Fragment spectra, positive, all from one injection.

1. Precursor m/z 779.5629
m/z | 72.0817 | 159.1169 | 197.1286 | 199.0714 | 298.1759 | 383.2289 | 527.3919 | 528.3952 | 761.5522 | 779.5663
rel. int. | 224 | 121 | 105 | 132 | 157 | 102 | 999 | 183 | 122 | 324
Losses from the precursor: H2O to 761.5522. Low-mass fragments fit 159.1169 C12H15+. Elutes at 335 s.

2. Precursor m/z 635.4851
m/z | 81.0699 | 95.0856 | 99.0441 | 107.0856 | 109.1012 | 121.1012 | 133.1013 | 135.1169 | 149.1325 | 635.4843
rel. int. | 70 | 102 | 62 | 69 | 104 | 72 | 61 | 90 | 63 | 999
Low-mass fragments fit 149.1325 C11H17+, 109.1012 C8H13+, 107.0856 C8H11+, 99.0441 C5H7O2+, 95.0856 C7H11+, 81.0699 C6H9+. Tentative formulas, best first: C33H67N2O9+, score 0.23. Elutes at 336 s.

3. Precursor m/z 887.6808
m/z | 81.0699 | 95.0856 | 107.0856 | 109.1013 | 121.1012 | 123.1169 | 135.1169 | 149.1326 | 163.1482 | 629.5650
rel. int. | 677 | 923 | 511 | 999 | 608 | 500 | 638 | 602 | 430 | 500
Low-mass fragments fit 163.1482 C12H19+, 149.1326 C11H17+, 109.1013 C8H13+, 107.0856 C8H11+, 95.0856 C7H11+, 81.0699 C6H9+. Elutes at 337 s.

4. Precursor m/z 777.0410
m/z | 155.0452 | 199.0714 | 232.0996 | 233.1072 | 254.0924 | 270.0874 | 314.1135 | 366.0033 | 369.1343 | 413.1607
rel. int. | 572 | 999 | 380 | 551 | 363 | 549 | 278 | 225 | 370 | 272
Low-mass fragments fit 155.0452 C6H7N2O3+. Elutes at 337 s.

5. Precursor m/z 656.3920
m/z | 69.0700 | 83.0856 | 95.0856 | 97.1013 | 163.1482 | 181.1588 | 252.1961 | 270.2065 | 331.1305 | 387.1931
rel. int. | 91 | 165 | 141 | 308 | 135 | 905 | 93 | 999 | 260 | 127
Tentative formulas, best first: C34H59NO9P+, score 0.76. Top candidate: [M+H]+ of C34H58NO9P. Assuming C34H59NO9P+: fragments: 387.1931 C19H32O6P+, 331.1305 C15H24O6P+, 270.2065 C15H28NO3+, 252.1961 C15H26NO2+, 181.1588 C12H21O+, 163.1482 C12H19+, 97.1013 C7H13+, 95.0856 C7H11+, 83.0856 C6H11+, 69.0700 C5H9+. Elutes at 339 s.

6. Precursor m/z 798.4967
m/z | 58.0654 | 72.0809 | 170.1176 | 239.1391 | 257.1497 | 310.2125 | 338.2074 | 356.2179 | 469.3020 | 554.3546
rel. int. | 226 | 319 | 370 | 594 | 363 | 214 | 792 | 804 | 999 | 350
Low-mass fragments fit 170.1176 C9H16NO2+, 72.0809 C4H10N+, 58.0654 C3H8N+. Elutes at 341 s.

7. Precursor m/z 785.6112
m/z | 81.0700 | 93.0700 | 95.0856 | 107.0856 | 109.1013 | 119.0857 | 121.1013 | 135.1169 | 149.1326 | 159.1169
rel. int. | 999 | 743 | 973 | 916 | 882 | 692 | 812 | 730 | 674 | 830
Low-mass fragments fit 159.1169 C12H15+, 149.1326 C11H17+, 119.0857 C9H11+, 109.1013 C8H13+, 107.0856 C8H11+, 95.0856 C7H11+, 93.0700 C7H9+, 81.0700 C6H9+. Elutes at 342 s.

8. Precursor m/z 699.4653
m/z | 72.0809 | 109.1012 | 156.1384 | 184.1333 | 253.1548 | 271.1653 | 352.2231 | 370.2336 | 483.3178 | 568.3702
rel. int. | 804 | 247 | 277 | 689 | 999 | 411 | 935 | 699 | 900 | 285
Tentative composition C34H63N6O9+. Estimated probability 0.57. Elutes at 343 s.
Fragment ions: 72.0809 C4H10N+; 109.1012 C8H13+; 156.1384 C9H18NO+; 184.1333 C10H18NO2+; 253.1548 C13H21N2O3+; 271.1653 C13H23N2O4+; 352.2231 C18H30N3O4+; 370.2336 C18H32N3O5+; 483.3178 C24H43N4O6+; 568.3702 C28H50N5O7+

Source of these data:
Organism: Alternaria
Mass spectrometer: Q Exactive
Run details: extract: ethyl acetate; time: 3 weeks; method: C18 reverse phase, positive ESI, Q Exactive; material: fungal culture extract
Title: Chemical and Genetic Fungal Diversity
MassIVE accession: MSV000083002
